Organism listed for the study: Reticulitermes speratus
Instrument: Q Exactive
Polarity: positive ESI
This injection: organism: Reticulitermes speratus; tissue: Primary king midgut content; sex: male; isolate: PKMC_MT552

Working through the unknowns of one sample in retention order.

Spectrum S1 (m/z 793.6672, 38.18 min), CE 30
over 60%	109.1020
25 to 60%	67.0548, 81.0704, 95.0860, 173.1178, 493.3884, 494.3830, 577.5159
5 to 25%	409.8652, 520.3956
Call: No confident formula. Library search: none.

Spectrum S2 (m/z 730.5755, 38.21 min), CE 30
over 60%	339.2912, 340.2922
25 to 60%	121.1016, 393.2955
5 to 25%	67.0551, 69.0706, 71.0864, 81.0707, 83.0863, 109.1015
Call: Composition C41H81NO7P+; not identified further. Likely class: Glycerophospholipids.
Annotated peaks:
- 339.2912 C21H39O3+
- 121.1016 C9H13+
- 109.1015 C8H13+
- 83.0863 C6H11+
- 81.0707 C6H9+
- 71.0864 C5H11+
- 69.0706 C5H9+
- 67.0551 C5H7+

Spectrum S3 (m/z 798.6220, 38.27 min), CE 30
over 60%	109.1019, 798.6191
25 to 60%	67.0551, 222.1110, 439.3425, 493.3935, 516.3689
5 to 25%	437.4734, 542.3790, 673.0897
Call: No confident formula. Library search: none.
